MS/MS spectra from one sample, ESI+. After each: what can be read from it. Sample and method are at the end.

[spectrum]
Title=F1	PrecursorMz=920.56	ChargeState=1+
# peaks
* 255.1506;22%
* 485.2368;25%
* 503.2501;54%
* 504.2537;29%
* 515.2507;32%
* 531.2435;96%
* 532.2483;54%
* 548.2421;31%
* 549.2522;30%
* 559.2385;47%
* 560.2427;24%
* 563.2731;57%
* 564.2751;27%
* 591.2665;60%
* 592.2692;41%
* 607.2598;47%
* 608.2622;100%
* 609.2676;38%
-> No confident match or formula. tR 613 s.

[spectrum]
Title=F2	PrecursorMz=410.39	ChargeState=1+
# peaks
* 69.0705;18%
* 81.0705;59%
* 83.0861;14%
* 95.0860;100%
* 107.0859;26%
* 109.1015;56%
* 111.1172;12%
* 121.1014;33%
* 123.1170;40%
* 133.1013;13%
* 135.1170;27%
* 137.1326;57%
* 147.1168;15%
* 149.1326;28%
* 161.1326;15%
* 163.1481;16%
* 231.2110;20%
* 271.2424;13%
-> Best ion formula, uncertain: C30H49+. What was isolated is the M+1 isotope of that ion. tR 614 s.

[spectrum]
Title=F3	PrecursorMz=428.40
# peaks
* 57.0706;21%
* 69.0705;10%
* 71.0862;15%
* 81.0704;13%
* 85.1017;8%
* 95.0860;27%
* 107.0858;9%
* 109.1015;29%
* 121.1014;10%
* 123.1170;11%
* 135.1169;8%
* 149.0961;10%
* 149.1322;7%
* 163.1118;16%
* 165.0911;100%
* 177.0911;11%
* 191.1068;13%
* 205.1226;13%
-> Best ion formula, uncertain: C30H51O+. What was isolated is the M+1 isotope of that ion. tR 614 s.

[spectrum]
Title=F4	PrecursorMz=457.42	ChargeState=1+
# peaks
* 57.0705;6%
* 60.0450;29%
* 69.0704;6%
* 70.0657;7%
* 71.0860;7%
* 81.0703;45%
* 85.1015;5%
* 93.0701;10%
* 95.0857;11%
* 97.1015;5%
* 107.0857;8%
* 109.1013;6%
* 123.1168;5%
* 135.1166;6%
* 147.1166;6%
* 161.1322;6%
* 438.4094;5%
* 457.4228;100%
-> Best ion formula, uncertain: C31H54NO+. What was isolated is the M+1 isotope of that ion. tR 617 s.

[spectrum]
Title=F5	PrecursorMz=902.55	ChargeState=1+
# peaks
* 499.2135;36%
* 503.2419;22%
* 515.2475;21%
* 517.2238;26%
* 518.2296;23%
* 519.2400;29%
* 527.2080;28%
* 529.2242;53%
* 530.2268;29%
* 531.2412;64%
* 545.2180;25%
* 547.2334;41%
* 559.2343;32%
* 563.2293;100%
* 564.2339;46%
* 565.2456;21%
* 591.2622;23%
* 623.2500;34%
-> [M+H]+ of C55H72N4O7; a weak lead is C=Cc1c(C)c2cc3nc(c4c5[nH]c(cc6nc(cc1[nH]2)C(C=O)=C6CC)c(C)c5C(=O)C4(O)C(=O)OC)C(CCC(=O)OCC=C(C)CCCC(C)CCCC(C)CCCC(C)C)C3C or something close to it. What was isolated is the M+1 isotope of that ion. tR 618 s.

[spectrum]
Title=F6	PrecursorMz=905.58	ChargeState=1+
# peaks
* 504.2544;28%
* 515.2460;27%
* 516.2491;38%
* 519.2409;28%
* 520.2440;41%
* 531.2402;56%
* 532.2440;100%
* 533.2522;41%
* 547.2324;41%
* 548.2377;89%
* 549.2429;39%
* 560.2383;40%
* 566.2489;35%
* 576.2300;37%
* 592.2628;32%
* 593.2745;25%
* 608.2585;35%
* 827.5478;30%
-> Unassigned. tR 619 s.

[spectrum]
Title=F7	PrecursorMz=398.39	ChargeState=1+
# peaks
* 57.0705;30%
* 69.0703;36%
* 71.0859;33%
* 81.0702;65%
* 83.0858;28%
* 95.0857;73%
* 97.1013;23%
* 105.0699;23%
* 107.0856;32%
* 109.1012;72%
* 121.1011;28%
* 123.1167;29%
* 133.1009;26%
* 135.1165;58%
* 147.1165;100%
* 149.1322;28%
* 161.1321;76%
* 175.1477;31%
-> Fragments with one fitting formula: 97.1013 C7H13+, 83.0858 C6H11+, 71.0859 C5H11+, 69.0703 C5H9+, 57.0705 C4H9+. tR 620 s.

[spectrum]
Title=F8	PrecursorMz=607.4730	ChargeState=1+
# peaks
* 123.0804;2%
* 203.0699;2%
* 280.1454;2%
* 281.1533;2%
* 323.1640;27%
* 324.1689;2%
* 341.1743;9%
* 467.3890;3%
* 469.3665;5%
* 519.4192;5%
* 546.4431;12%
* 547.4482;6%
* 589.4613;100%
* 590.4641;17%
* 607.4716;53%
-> Unknown. tR 621 s.

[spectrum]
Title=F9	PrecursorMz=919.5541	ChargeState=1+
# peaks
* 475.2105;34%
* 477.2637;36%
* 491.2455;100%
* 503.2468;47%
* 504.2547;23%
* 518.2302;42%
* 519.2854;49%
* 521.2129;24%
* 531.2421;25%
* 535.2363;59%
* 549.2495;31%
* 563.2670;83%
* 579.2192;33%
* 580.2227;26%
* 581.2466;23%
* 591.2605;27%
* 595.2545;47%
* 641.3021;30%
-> Unknown. tR 624 s.

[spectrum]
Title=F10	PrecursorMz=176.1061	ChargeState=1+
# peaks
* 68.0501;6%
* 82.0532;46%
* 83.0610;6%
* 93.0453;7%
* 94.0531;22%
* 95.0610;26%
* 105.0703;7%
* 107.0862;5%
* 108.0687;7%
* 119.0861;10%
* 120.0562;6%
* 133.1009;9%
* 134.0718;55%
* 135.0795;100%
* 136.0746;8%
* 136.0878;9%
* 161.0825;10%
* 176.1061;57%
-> Fragments with one fitting formula: 119.0861 C9H11+, 107.0862 C8H11+, 68.0501 C4H6N+. tR 627 s.

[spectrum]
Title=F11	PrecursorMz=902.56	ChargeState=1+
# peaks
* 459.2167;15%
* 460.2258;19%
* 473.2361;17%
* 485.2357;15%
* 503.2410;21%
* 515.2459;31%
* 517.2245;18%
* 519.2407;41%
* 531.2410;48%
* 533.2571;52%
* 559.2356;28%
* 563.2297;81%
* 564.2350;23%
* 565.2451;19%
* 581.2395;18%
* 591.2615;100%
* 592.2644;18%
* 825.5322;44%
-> No confident match or formula. tR 629 s.

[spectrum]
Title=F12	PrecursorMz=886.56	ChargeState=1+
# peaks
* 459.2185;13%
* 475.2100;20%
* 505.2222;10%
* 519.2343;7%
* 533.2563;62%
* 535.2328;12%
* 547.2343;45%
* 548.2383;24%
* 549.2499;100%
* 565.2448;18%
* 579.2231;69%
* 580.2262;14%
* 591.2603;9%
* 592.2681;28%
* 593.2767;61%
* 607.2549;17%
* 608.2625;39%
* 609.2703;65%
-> Not annotated. tR 630 s.

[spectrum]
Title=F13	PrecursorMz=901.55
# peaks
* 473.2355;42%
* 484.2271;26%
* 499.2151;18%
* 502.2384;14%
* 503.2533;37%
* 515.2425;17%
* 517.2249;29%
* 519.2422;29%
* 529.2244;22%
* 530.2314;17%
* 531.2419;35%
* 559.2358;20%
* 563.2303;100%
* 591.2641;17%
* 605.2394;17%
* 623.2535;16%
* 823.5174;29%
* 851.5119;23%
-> Unknown. tR 632 s.

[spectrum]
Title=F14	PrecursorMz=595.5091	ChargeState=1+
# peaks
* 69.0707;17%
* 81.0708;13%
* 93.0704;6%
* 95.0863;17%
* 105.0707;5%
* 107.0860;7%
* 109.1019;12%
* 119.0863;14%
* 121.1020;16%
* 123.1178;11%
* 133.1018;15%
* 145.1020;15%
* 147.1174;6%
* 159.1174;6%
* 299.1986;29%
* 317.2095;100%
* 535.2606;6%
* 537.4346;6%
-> Fragments with one fitting formula: 119.0863 C9H11+, 109.1019 C8H13+, 105.0707 C8H9+, 95.0863 C7H11+, 93.0704 C7H9+, 81.0708 C6H9+, 69.0707 C5H9+. tR 632 s.

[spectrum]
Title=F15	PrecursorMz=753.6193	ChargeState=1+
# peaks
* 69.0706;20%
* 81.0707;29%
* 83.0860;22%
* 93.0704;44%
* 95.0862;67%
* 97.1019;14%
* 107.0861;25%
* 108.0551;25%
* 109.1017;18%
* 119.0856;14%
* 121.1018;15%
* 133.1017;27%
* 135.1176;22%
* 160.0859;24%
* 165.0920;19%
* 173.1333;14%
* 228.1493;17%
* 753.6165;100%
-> Fragments with one fitting formula: 109.1017 C8H13+, 107.0861 C8H11+, 97.1019 C7H13+, 95.0862 C7H11+, 93.0704 C7H9+, 83.0860 C6H11+, 81.0707 C6H9+, 69.0706 C5H9+. tR 633 s.

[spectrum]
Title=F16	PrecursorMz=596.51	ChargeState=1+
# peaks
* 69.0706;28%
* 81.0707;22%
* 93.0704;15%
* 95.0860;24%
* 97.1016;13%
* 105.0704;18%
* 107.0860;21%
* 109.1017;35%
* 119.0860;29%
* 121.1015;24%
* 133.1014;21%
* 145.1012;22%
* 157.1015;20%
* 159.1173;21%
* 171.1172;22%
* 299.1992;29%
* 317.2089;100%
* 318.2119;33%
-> Fragments with one fitting formula: 109.1017 C8H13+, 107.0860 C8H11+, 105.0704 C8H9+, 97.1016 C7H13+, 95.0860 C7H11+, 93.0704 C7H9+, 81.0707 C6H9+, 69.0706 C5H9+. tR 634 s.

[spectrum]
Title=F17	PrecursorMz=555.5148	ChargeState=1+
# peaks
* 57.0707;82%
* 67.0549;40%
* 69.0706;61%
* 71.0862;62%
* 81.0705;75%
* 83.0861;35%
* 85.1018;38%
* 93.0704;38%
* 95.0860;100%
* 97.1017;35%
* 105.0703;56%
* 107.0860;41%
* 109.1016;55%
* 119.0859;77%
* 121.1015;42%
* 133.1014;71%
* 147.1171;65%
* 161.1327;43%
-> Fragments with one fitting formula: 97.1017 C7H13+, 95.0860 C7H11+, 93.0704 C7H9+, 85.1018 C6H13+, 83.0861 C6H11+, 81.0705 C6H9+, 71.0862 C5H11+, 69.0706 C5H9+, 67.0549 C5H7+, 57.0707 C4H9+. tR 635 s.

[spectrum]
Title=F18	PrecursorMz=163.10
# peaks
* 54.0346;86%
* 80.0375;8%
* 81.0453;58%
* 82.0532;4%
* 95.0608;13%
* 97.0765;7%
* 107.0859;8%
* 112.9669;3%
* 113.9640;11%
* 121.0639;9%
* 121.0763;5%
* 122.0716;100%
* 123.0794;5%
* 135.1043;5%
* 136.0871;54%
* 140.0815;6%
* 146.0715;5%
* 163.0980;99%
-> Fragments with one fitting formula: 81.0453 C4H5N2+, 54.0346 C3H4N+. tR 635 s.

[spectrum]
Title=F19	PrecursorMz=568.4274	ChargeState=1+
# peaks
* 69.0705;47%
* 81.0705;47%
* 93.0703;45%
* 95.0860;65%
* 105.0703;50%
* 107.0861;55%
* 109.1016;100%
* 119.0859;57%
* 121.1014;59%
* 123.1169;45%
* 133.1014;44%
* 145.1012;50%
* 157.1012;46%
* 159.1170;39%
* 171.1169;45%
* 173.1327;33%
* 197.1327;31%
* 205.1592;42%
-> Fragments with one fitting formula: 107.0861 C8H11+, 93.0703 C7H9+, 81.0705 C6H9+, 69.0705 C5H9+. tR 635 s.

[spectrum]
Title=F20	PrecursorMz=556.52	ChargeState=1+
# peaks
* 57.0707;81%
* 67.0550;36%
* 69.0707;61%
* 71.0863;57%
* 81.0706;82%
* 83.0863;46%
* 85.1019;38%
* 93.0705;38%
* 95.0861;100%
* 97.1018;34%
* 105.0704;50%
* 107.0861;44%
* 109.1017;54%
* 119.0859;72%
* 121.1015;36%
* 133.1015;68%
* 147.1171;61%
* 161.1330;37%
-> Fragments with one fitting formula: 109.1017 C8H13+, 107.0861 C8H11+, 105.0704 C8H9+, 97.1018 C7H13+, 95.0861 C7H11+, 93.0705 C7H9+, 85.1019 C6H13+, 83.0863 C6H11+, 81.0706 C6H9+, 71.0863 C5H11+, 69.0707 C5H9+, 67.0550 C5H7+, 57.0707 C4H9+. tR 637 s.

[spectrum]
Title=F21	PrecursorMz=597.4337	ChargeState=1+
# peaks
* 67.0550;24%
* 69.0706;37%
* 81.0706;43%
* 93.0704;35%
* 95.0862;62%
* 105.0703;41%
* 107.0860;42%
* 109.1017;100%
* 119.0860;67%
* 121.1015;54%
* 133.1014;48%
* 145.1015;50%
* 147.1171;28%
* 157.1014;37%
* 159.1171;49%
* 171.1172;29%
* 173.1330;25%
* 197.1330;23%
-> Fragments with one fitting formula: 119.0860 C9H11+, 109.1017 C8H13+, 107.0860 C8H11+, 105.0703 C8H9+, 95.0862 C7H11+, 93.0704 C7H9+, 81.0706 C6H9+, 69.0706 C5H9+, 67.0550 C5H7+. tR 637 s.

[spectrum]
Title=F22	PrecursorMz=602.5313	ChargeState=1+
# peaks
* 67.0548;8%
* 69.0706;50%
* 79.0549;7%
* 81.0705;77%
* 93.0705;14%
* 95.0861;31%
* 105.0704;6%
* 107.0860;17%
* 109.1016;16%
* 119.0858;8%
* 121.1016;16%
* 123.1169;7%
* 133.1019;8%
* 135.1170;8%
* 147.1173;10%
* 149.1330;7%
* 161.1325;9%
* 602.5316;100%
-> Fragments with one fitting formula: 105.0704 C8H9+, 95.0861 C7H11+, 93.0705 C7H9+, 81.0705 C6H9+, 79.0549 C6H7+, 69.0706 C5H9+, 67.0548 C5H7+. tR 638 s.

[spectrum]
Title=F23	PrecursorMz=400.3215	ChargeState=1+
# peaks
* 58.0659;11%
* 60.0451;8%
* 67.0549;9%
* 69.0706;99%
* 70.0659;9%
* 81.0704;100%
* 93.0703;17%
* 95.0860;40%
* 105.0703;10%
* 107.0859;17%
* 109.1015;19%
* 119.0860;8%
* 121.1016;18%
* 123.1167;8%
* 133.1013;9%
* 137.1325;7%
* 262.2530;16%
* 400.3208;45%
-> Fragments with one fitting formula: 95.0860 C7H11+, 93.0703 C7H9+, 81.0704 C6H9+, 70.0659 C4H8N+, 69.0706 C5H9+, 67.0549 C5H7+, 60.0451 C2H6NO+, 58.0659 C3H8N+. tR 638 s.

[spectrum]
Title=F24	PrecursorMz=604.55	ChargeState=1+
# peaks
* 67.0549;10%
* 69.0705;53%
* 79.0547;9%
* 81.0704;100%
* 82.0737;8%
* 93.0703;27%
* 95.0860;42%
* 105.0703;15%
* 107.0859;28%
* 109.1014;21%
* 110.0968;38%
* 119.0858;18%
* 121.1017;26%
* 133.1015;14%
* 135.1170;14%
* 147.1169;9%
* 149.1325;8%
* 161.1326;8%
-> Fragments with one fitting formula: 105.0703 C8H9+, 95.0860 C7H11+, 81.0704 C6H9+, 79.0547 C6H7+, 69.0705 C5H9+, 67.0549 C5H7+. tR 638 s.

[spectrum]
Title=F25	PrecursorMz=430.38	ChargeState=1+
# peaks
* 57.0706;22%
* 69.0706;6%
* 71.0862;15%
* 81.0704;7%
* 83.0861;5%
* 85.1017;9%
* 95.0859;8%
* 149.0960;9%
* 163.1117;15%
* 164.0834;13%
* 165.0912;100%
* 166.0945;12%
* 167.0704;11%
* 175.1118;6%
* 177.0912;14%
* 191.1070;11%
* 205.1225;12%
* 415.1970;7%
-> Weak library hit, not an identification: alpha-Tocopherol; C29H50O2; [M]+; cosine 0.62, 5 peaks. Fragments with one fitting formula: 85.1017 C6H13+, 81.0704 C6H9+, 71.0862 C5H11+, 69.0706 C5H9+, 57.0706 C4H9+. tR 639 s.

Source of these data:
Species: Euphorbiaceae
MS platform: Q-Exactive Plus
Preparation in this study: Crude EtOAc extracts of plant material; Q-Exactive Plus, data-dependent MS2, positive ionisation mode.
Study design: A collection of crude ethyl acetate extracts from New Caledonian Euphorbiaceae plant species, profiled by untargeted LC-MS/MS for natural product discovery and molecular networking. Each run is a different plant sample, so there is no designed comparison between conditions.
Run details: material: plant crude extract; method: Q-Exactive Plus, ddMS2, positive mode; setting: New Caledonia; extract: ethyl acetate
Title: New Caledonian Euphorbiaceae part1
